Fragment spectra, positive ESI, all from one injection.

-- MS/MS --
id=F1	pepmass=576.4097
87.0440	5 [C4H7O2+]
89.0591	13 [C4H9O2+ from *CCOCCO]
133.0852	20 [C6H13O3+ from *CCOCCOCCO]
177.1106	5 [C8H17O4+ from *CCOCCOCCOCCO]
233.1900	27 [C16H25O+ from *CCOc1ccc(C(C)(C)CC(C)(C)C)cc1]
277.2178	26 [C18H29O2+ from *CCOCCOc1ccc(C(C)(C)CC(C)(C)C)cc1]
278.2206	5
447.2542	9 [C22H39O9+ from *c1ccc(OCCOCCOCCOCCOCCOCCOCCOCCO)cc1]
559.3846	36 [C30H55O9+ loss of NH3]
576.4091	100 [C30H58NO9+ precursor]
ID: [M+NH4]+ of C30H54O9, probably Anapoe-X-114, CC(C)(C)CC(C)(C)c1ccc(OCCOCCOCCOCCOCCOCCOCCOCCO)cc1. Likely class: Benzene and substituted derivatives. Observed at 10.2 min.
Candidates for C30H54O9 [M+NH4]+, with the chance of each: Anapoe-X-114, CC(C)(C)CC(C)(C)c1ccc(OCCOCCOCCOCCOCCOCCOCCOCCO)cc1 (0.73); CCCCCCCCc1ccc(OCCOCCOCCOCCOCCOCCOCCOCCO)cc1 (0.04); something else (0.23)

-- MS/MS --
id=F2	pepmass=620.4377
89.0578	11 [C4H9O2+]
121.0639	5 [C8H9O+]
133.0854	10 [C6H13O3+]
165.0905	6 [C10H13O2+]
233.1887	8 [C16H25O+]
277.2149	10 [C18H29O2+]
278.2203	4
603.4067	20 [C32H59O10+ loss of NH3]
604.4108	7
620.4365	100 [C32H62NO10+ precursor]
ID: Ion C32H62NO10+, likely [M+NH4]+ of C32H58O10; structure open. Likely class: Phenol ethers. Observed at 10.2 min.
Candidates for C32H58O10 [M+NH4]+, with the chance of each: CCCCCCCCc1ccc(OCCOCCOCCOCCOCCOCCOCCOCCOCCO)cc1 (0.43); CC(C)CCCCCc1ccc(OCCOCCOCCOCCOCCOCCOCCOCCOCCO)cc1 (0.10); something else (0.47)

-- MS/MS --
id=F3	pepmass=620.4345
89.0598	16 [C4H9O2+]
133.0849	13 [C6H13O3+]
165.0914	5 [C10H13O2+]
177.1102	6 [C8H17O4+]
233.1908	5 [C16H25O+]
277.2141	11 [C18H29O2+]
278.2201	3
603.4087	16 [C32H59O10+ loss of NH3]
604.4106	5
620.4349	100 [C32H62NO10+ precursor]
ID: Ion C32H62NO10+, likely [M+NH4]+ of C32H58O10; structure open. Likely class: Phenol ethers. Observed at 10.3 min.
Candidates for C32H58O10 [M+NH4]+, with the chance of each: CCCCCCCCc1ccc(OCCOCCOCCOCCOCCOCCOCCOCCOCCO)cc1 (0.44); CC(C)CCCCCc1ccc(OCCOCCOCCOCCOCCOCCOCCOCCOCCO)cc1 (0.10); something else (0.46)

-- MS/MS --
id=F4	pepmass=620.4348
89.0585	15 [C4H9O2+]
121.0620	6
133.0856	11 [C6H13O3+]
177.1089	4
233.1874	17 [C16H25O+]
277.2159	15 [C18H29O2+]
491.2809	4 [C24H43O10+ loss of C8H19N]
603.4064	17 [C32H59O10+ loss of NH3]
604.4126	4
620.4348	100 [C32H62NO10+ precursor]
ID: Tentatively Igepal CA, CC(C)(C)CC(C)(C)c1ccc(OCCOCCOCCOCCOCCOCCOCCOCCOCCO)cc1 (C32H58O10, [M+NH4]+). Likely class: Benzene and substituted derivatives. Observed at 10.3 min.
Candidates for C32H58O10 [M+NH4]+, with the chance of each: Igepal CA, CC(C)(C)CC(C)(C)c1ccc(OCCOCCOCCOCCOCCOCCOCCOCCOCCO)cc1 (0.56); CCCCCCCCc1ccc(OCCOCCOCCOCCOCCOCCOCCOCCOCCO)cc1 (0.13); something else (0.31)

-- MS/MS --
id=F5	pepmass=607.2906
417.1996	6
433.2040	5 [C28H25N4O+ loss of C8H14O4]
445.2090	5 [C27H29N2O4+ loss of C9H10N2O]
447.2168	12
460.2204	7 [C27H30N3O4+ loss of C9H9NO]
461.2335	7 [C30H29N4O+ loss of C6H10O4]
533.2607	8
535.2679	9 [C33H35N4O3+ loss of C3H4O2]
536.2665	4
607.2908	100 [C36H39N4O5+ precursor]
ID: Best ion formula, uncertain: C36H39N4O5+. Likely class: Tetrapyrroles and derivatives. Observed at 10.3 min.
Candidates for C36H38N4O5 [M+H]+, with the chance of each: C=Cc1c(C)c2cc3[nH]c(c(C)c3C=C)c(=O)c3nc(cc4[nH]c(cc1[nH]2)c(C)c4CCC(=O)OC)C(CCC(=O)OC)=C3C (0.14); C=CC1=C(C)C2=NC1=Cc1[nH]c(c(=C(C)O)c1C)=CC1=NC(=CC3=NC(=C2)C(C)=C3CCC(=O)OC)C(CCC(=O)OC)=C1C (0.09); C=Cc1c(C)c2cc3nc(cc4[nH]c(cc5nc(cc1[nH]2)C1(C)OC51C=C)c(C)c4CCC(=O)OC)C(CCC(=O)OC)=C3C (0.07); C=CC1=C(C)C2=NC1=CC1=C(O)C(C)(C=C)C(=CC3=NC(=CC4=NC(=C2)C(C)=C4CCC(=O)OC)C(CCC(=O)OC)=C3C)N1 (0.05); something else (0.65)

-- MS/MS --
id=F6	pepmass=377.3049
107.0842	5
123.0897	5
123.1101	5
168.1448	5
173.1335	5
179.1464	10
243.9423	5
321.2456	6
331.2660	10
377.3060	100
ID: Best ion formula, uncertain: C24H41O3+. A better scan would help confirm this. Observed at 10.3 min.

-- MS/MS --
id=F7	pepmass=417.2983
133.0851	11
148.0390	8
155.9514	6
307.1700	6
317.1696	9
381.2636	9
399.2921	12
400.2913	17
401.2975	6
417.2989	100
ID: Best ion formula, uncertain: C26H41O4+. Observed at 10.3 min.

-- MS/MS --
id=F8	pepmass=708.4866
87.0420	7
89.0588	13 [C4H9O2+]
133.0852	8 [C6H13O3+]
135.1169	4 [C10H15+]
147.0795	8 [C10H11O+]
233.1917	21
277.2175	11 [C18H29O2+]
691.4641	12 [C36H67O12+ loss of NH3]
692.4684	6
708.4895	100 [C36H70NO12+ precursor]
ID: Ion C36H70NO12+, likely [M+NH4]+ of C36H66O12; structure open. A better scan would help confirm this. Observed at 10.3 min.
Candidates for C36H66O12 [M+NH4]+, with the chance of each: Octoxynol-11, CC(C)(C)CC(C)(C)c1ccc(OCCOCCOCCOCCOCCOCCOCCOCCOCCOCCOCCO)cc1 (0.25); CCCCCCCCc1ccc(OCCOCCOCCOCCOCCOCCOCCOCCOCCOCCOCCO)cc1 (0.24); something else (0.51)

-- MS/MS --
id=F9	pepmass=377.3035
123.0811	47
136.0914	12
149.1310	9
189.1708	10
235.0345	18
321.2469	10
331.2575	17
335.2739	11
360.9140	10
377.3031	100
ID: Best ion formula, uncertain: C24H41O3+. A better scan would help confirm this. Observed at 10.3 min.

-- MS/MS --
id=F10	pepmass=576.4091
89.0603	4 [C4H9O2+ from *CCOCCO]
133.0856	5 [C6H13O3+ from *CCOCCOCCO]
165.0930	4
177.1123	5 [C8H17O4+ from *CCOCCOCCOCCO]
233.1906	8 [C16H25O+ from *CCOc1ccc(C(C)(C)CC(C)(C)C)cc1]
277.2153	6 [C18H29O2+ from *CCOCCOc1ccc(C(C)(C)CC(C)(C)C)cc1]
447.2574	6 [C22H39O9+ from *c1ccc(OCCOCCOCCOCCOCCOCCOCCOCCO)cc1]
559.3832	24 [C30H55O9+ loss of NH3]
560.3853	10
576.4097	100 [C30H58NO9+ precursor]
ID: [M+NH4]+ of C30H54O9, probably Anapoe-X-114, CC(C)(C)CC(C)(C)c1ccc(OCCOCCOCCOCCOCCOCCOCCOCCO)cc1. Likely class: Benzene and substituted derivatives. Observed at 10.3 min.
Candidates for C30H54O9 [M+NH4]+, with the chance of each: Anapoe-X-114, CC(C)(C)CC(C)(C)c1ccc(OCCOCCOCCOCCOCCOCCOCCOCCO)cc1 (0.73); CCCCCCCCc1ccc(OCCOCCOCCOCCOCCOCCOCCOCCO)cc1 (0.04); something else (0.23)

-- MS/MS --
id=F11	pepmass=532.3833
89.0588	13
121.0655	10 [C8H9O+]
133.0856	18
165.0926	11
233.1886	21 [C16H25O+ from *CCOc1ccc(C(C)(C)CC(C)(C)C)cc1]
277.2168	18 [C18H29O2+ from *CCOCCOc1ccc(C(C)(C)CC(C)(C)C)cc1]
403.2416	6
515.3538	53 [C28H51O8+ loss of NH3]
516.3557	6
532.3856	100 [C28H54NO8+ precursor]
ID: [M+NH4]+ of C28H50O8, probably CC(C)(C)CC(C)(C)c1ccc(OCCOCCOCCOCCOCCOCCOCCO)cc1. Likely class: Benzene and substituted derivatives. Observed at 10.3 min.
Candidates for C28H50O8 [M+NH4]+, with the chance of each: CC(C)(C)CC(C)(C)c1ccc(OCCOCCOCCOCCOCCOCCOCCO)cc1 (0.73); CCCCCC(C)(C)c1ccc(OCCOCCOCCOCCOCCOCCOCCO)cc1 (0.04); something else (0.23)

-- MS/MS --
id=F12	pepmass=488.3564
133.0882	30
165.0940	13
209.1171	13 [C12H17O3+]
233.1884	21 [C16H25O+]
277.2170	21
359.2041	39 [C18H31O7+ loss of C8H19N]
360.2047	16
471.3314	100 [C26H47O7+ loss of NH3]
472.3325	15
488.3556	92 [C26H50NO7+ precursor]
ID: The ion is C26H50NO7+. Likely class: Benzene and substituted derivatives. A better scan would help confirm this. Observed at 10.4 min.

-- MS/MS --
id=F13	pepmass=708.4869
89.0578	14 [C4H9O2+]
121.0633	5 [C8H9O+]
133.0848	14 [C6H13O3+]
135.0783	6
147.0793	7 [C10H11O+]
177.1132	7
233.1877	20 [C16H25O+]
277.2143	16 [C18H29O2+]
691.4551	10 [C36H67O12+ loss of NH3]
708.4851	100 [C36H70NO12+ precursor]
ID: The ion is C36H70NO12+. A better scan would help confirm this. Observed at 10.4 min.

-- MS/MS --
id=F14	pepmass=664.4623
89.0591	13 [C4H9O2+]
133.0862	15 [C6H13O3+]
149.0934	6
165.0890	7 [C10H13O2+]
177.1122	7 [C8H17O4+]
233.1881	12 [C16H25O+]
277.2136	15 [C18H29O2+]
647.4313	12 [C34H63O11+ loss of NH3]
648.4329	6
664.4584	100 [C34H66NO11+ precursor]
ID: Best ion formula, uncertain: C34H66NO11+. Observed at 10.4 min.

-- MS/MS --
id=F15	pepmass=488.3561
89.0573	14
121.0670	15
165.0897	23 [C10H13O2+]
210.1198	12
233.1859	30
277.2186	20
359.2070	54 [C18H31O7+ from *c1ccc(OCCOCCOCCOCCOCCOCCO)cc1]
471.3311	100 [C26H47O7+ loss of NH3]
472.3388	18
488.3564	86 [C26H50NO7+ precursor]
ID: [M+NH4]+ of C26H46O7, probably CC(C)(C)CC(C)(C)c1ccc(OCCOCCOCCOCCOCCOCCO)cc1. Likely class: Benzene and substituted derivatives. Observed at 10.4 min.
Candidates for C26H46O7 [M+NH4]+, with the chance of each: CC(C)(C)CC(C)(C)c1ccc(OCCOCCOCCOCCOCCOCCO)cc1 (0.74); something else (0.26)

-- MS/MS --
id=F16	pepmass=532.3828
89.0593	23
121.0632	11 [C8H9O+]
133.0848	31
147.0787	11 [C10H11O+]
165.0919	15 [C10H13O2+]
233.1903	20 [C16H25O+ from *CCOc1ccc(C(C)(C)CC(C)(C)C)cc1]
277.2141	18 [C18H29O2+ from *CCOCCOc1ccc(C(C)(C)CC(C)(C)C)cc1]
515.3585	52 [C28H51O8+ loss of NH3]
516.3569	12
532.3797	100 [C28H54NO8+ precursor]
ID: [M+NH4]+ of C28H50O8, probably CC(C)(C)CC(C)(C)c1ccc(OCCOCCOCCOCCOCCOCCOCCO)cc1. Likely class: Benzene and substituted derivatives. Observed at 10.4 min.
Candidates for C28H50O8 [M+NH4]+, with the chance of each: CC(C)(C)CC(C)(C)c1ccc(OCCOCCOCCOCCOCCOCCOCCO)cc1 (0.74); CCCCCC(C)(C)c1ccc(OCCOCCOCCOCCOCCOCCOCCO)cc1 (0.04); something else (0.22)

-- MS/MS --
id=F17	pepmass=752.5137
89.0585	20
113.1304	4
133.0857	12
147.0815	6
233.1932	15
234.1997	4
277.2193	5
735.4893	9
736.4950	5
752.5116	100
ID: Best ion formula, uncertain: C38H74NO13+. Observed at 10.4 min.

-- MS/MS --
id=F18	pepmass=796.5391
87.0428	8 [C4H7O2+]
89.0609	7 [C4H9O2+]
121.0650	6 [C8H9O+]
133.0828	14
147.0785	6 [C10H11O+]
177.1104	10 [C8H17O4+]
233.1906	22 [C16H25O+]
277.2171	12 [C18H29O2+]
729.4184	4
796.5391	100 [C40H78NO14+ precursor]
ID: Best ion formula, uncertain: C40H78NO14+. A better scan would help confirm this. Observed at 10.4 min.
Candidates for C40H74O14 [M+NH4]+, with the chance of each: Triton X-100.13, CC(C)(C)CC(C)(C)c1ccc(OCCOCCOCCOCCOCCOCCOCCOCCOCCOCCOCCOCCOCCO)cc1 (0.11); CCCCCCCCc1ccc(OCCOCCOCCOCCOCCOCCOCCOCCOCCOCCOCCOCCOCCO)cc1 (0.08); something else (0.81)

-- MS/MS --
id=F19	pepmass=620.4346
89.0583	4 [C4H9O2+]
121.0634	6 [C8H9O+]
133.0849	13 [C6H13O3+]
147.0806	4 [C10H11O+]
165.0888	8 [C10H13O2+]
177.1115	5 [C8H17O4+]
233.1899	13 [C16H25O+]
277.2154	20 [C18H29O2+]
603.4092	24 [C32H59O10+ loss of NH3]
620.4343	100 [C32H62NO10+ precursor]
ID: Tentatively Igepal CA, CC(C)(C)CC(C)(C)c1ccc(OCCOCCOCCOCCOCCOCCOCCOCCOCCO)cc1 (C32H58O10, [M+NH4]+). Likely class: Benzene and substituted derivatives. Observed at 10.4 min.
Candidates for C32H58O10 [M+NH4]+, with the chance of each: Igepal CA, CC(C)(C)CC(C)(C)c1ccc(OCCOCCOCCOCCOCCOCCOCCOCCOCCO)cc1 (0.56); CCCCCCCCc1ccc(OCCOCCOCCOCCOCCOCCOCCOCCOCCO)cc1 (0.13); something else (0.31)

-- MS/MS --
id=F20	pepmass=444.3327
89.0589	24
121.0644	29 [C8H9O+]
133.0844	12
233.1945	9
277.2151	23
315.1817	42 [C16H27O6+ from *c1ccc(OCCOCCOCCOCCOCCO)cc1]
427.3056	100 [C24H43O6+ loss of NH3]
427.3504	9
428.3088	19
444.3319	35 [C24H46NO6+ precursor]
ID: [M+NH4]+ of C24H42O6, probably CC(C)(C)CC(C)(C)c1ccc(OCCOCCOCCOCCOCCO)cc1. Likely class: Benzene and substituted derivatives. A better scan would help confirm this. Observed at 10.4 min.
Candidates for C24H42O6 [M+NH4]+, with the chance of each: CC(C)(C)CC(C)(C)c1ccc(OCCOCCOCCOCCOCCO)cc1 (0.72); something else (0.28)

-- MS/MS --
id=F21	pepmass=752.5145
89.0610	6
121.0616	9
131.0740	4
133.0841	20 [C6H13O3+]
147.0815	6
233.1902	8 [C16H25O+]
277.2162	9 [C18H29O2+]
735.4946	9
736.4787	4 [C37H70NO13+ loss of CH4]
752.5126	100 [C38H74NO13+ precursor]
ID: Best ion formula, uncertain: C38H74NO13+. Observed at 10.4 min.
Candidates for C38H70O13 [M+NH4]+, with the chance of each: CCCCCCCCc1ccc(OCCOCCOCCOCCOCCOCCOCCOCCOCCOCCOCCOCCO)cc1 (0.07); CC(C)(C)CC(C)(C)c1ccc(OCCOCCOCCOCCOCCOCCOCCOCCOCCOCCOCCOCCO)cc1 (0.03); something else (0.90)

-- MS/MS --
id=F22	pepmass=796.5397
89.0577	23
121.0635	11 [C8H9O+]
133.0854	40 [C6H13O3+]
147.0795	11 [C10H11O+]
209.1139	10
233.1899	18 [C16H25O+]
277.1838	9
277.2151	32 [C18H29O2+]
779.5230	12
796.5458	100 [C40H78NO14+ precursor]
ID: Best ion formula, uncertain: C40H78NO14+. A better scan would help confirm this. Observed at 10.4 min.
Candidates for C40H74O14 [M+NH4]+, with the chance of each: Triton X-100.13, CC(C)(C)CC(C)(C)c1ccc(OCCOCCOCCOCCOCCOCCOCCOCCOCCOCCOCCOCCOCCO)cc1 (0.11); CCCCCCCCc1ccc(OCCOCCOCCOCCOCCOCCOCCOCCOCCOCCOCCOCCOCCO)cc1 (0.08); something else (0.81)

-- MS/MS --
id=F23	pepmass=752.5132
89.0577	12
121.0643	9 [C8H9O+]
133.0848	19 [C6H13O3+]
147.0794	7 [C10H11O+]
149.0993	6
165.0914	12 [C10H13O2+]
233.1914	13 [C16H25O+]
277.2184	15
735.4820	7 [C38H71O13+ loss of NH3]
752.5132	100 [C38H74NO13+ precursor]
ID: Best ion formula, uncertain: C38H74NO13+. Observed at 10.4 min.
Candidates for C38H70O13 [M+NH4]+, with the chance of each: CCCCCCCCc1ccc(OCCOCCOCCOCCOCCOCCOCCOCCOCCOCCOCCOCCO)cc1 (0.11); something else (0.89)

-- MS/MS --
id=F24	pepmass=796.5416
89.0587	16 [C4H9O2+]
107.0663	6
121.0648	7 [C8H9O+]
133.0899	16
147.0803	8 [C10H11O+]
233.1885	41 [C16H25O+]
277.2183	14
779.5143	8 [C40H75O14+ loss of NH3]
780.5106	8 [C39H74NO14+ loss of CH4]
796.5455	100 [C40H78NO14+ precursor]
ID: Best ion formula, uncertain: C40H78NO14+. Observed at 10.4 min.
Candidates for C40H74O14 [M+NH4]+, with the chance of each: CCCCCCCCc1ccc(OCCOCCOCCOCCOCCOCCOCCOCCOCCOCCOCCOCCOCCO)cc1 (0.10); Triton X-100.13, CC(C)(C)CC(C)(C)c1ccc(OCCOCCOCCOCCOCCOCCOCCOCCOCCOCCOCCOCCOCCO)cc1 (0.08); something else (0.82)

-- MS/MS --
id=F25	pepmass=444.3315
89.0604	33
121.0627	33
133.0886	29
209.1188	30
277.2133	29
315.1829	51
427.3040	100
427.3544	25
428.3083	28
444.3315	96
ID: The ion is C24H46NO6+. A better scan would help confirm this. Observed at 10.4 min.

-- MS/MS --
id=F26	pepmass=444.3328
121.0638	6 [C8H9O+]
133.0882	16
163.1098	8 [C11H15O+]
165.0908	17 [C10H13O2+]
233.1857	7
315.1781	76 [C16H27O6+ from *c1ccc(OCCOCCOCCOCCOCCO)cc1]
316.1853	12
427.3046	100 [C24H43O6+ loss of NH3]
428.3136	25
444.3320	59 [C24H46NO6+ precursor]
ID: [M+NH4]+ of C24H42O6, probably CC(C)(C)CC(C)(C)c1ccc(OCCOCCOCCOCCOCCO)cc1. Likely class: Benzene and substituted derivatives. Observed at 10.5 min.
Candidates for C24H42O6 [M+NH4]+, with the chance of each: CC(C)(C)CC(C)(C)c1ccc(OCCOCCOCCOCCOCCO)cc1 (0.73); CCCCCC(C)(C)c1ccc(OCCOCCOCCOCCOCCO)cc1 (0.05); something else (0.22)

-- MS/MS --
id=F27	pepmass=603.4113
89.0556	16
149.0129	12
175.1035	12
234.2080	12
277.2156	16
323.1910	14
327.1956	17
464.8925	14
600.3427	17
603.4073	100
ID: Best ion formula, uncertain: C32H59O10+. A better scan would help confirm this. Observed at 10.5 min.

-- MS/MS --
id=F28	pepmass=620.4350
87.0435	4 [C4H7O2+]
89.0592	12 [C4H9O2+]
133.0867	9 [C6H13O3+]
147.0809	4 [C10H11O+]
165.0883	5
177.1112	7 [C8H17O4+]
233.1883	16 [C16H25O+]
277.2160	13 [C18H29O2+]
603.4090	18 [C32H59O10+ loss of NH3]
620.4374	100 [C32H62NO10+ precursor]
ID: Tentatively Igepal CA, CC(C)(C)CC(C)(C)c1ccc(OCCOCCOCCOCCOCCOCCOCCOCCOCCO)cc1 (C32H58O10, [M+NH4]+). Likely class: Benzene and substituted derivatives. Observed at 10.5 min.
Candidates for C32H58O10 [M+NH4]+, with the chance of each: Igepal CA, CC(C)(C)CC(C)(C)c1ccc(OCCOCCOCCOCCOCCOCCOCCOCCOCCO)cc1 (0.56); CCCCCCCCc1ccc(OCCOCCOCCOCCOCCOCCOCCOCCOCCO)cc1 (0.13); something else (0.31)

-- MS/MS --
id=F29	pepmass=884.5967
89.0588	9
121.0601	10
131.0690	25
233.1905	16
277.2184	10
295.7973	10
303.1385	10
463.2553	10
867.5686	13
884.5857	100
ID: Mass differences fit NH3 to 867.5686. Low-mass fragments fit 89.0588 C4H9O2+. Formula: undetermined. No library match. Observed at 10.5 min.

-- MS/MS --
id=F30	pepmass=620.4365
89.0584	7 [C4H9O2+]
121.0664	6
133.0838	6
165.0900	4 [C10H13O2+]
177.1102	4 [C8H17O4+]
233.1889	12 [C16H25O+]
277.2174	7 [C18H29O2+]
603.4100	25 [C32H59O10+ loss of NH3]
604.4108	4
620.4363	100 [C32H62NO10+ precursor]
ID: Tentatively Igepal CA, CC(C)(C)CC(C)(C)c1ccc(OCCOCCOCCOCCOCCOCCOCCOCCOCCO)cc1 (C32H58O10, [M+NH4]+). Likely class: Benzene and substituted derivatives. Observed at 10.5 min.
Candidates for C32H58O10 [M+NH4]+, with the chance of each: Igepal CA, CC(C)(C)CC(C)(C)c1ccc(OCCOCCOCCOCCOCCOCCOCCOCCOCCO)cc1 (0.56); CCCCCCCCc1ccc(OCCOCCOCCOCCOCCOCCOCCOCCOCCO)cc1 (0.13); something else (0.31)

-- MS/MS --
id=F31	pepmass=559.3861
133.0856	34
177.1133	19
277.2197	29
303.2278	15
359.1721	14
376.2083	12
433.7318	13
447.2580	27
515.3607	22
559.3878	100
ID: Best ion formula, uncertain: C30H55O9+. A better scan would help confirm this. Observed at 10.5 min.

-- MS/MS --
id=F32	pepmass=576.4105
89.0595	13 [C4H9O2+]
121.0645	6 [C8H9O+]
133.0847	11 [C6H13O3+]
165.0890	6 [C10H13O2+]
177.1126	5 [C8H17O4+]
233.1881	10 [C16H25O+]
277.2180	18
447.2610	7 [C22H39O9+ loss of C8H19N]
559.3832	26 [C30H55O9+ loss of NH3]
576.4100	100 [C30H58NO9+ precursor]
ID: Tentatively Anapoe-X-114, CC(C)(C)CC(C)(C)c1ccc(OCCOCCOCCOCCOCCOCCOCCOCCO)cc1 (C30H54O9, [M+NH4]+). Likely class: Benzene and substituted derivatives. Observed at 10.5 min.
Candidates for C30H54O9 [M+NH4]+, with the chance of each: Anapoe-X-114, CC(C)(C)CC(C)(C)c1ccc(OCCOCCOCCOCCOCCOCCOCCOCCO)cc1 (0.56); CCCCCCCCc1ccc(OCCOCCOCCOCCOCCOCCOCCOCCO)cc1 (0.04); something else (0.40)

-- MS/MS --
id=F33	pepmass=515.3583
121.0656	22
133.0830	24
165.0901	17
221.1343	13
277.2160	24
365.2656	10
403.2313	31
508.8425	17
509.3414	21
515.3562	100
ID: Best ion formula, uncertain: C28H51O8+. Observed at 10.5 min.

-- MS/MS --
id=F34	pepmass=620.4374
89.0605	11 [C4H9O2+]
133.0850	16 [C6H13O3+]
147.0791	7 [C10H11O+]
165.0892	9 [C10H13O2+]
209.1154	6 [C12H17O3+]
233.1890	27 [C16H25O+]
234.1941	6
277.2185	31
603.4130	22 [C32H59O10+ loss of NH3]
620.4365	100 [C32H62NO10+ precursor]
ID: The ion is C32H62NO10+. Likely class: Benzene and substituted derivatives. Observed at 10.5 min.

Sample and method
Sample origin: Citrus sinensis
MS platform: maXis 4G
Extract: ethanol (100%)
Material: leaf
Dataset: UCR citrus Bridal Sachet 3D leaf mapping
Keywords: citrus, orange, HLB, greening, leaf
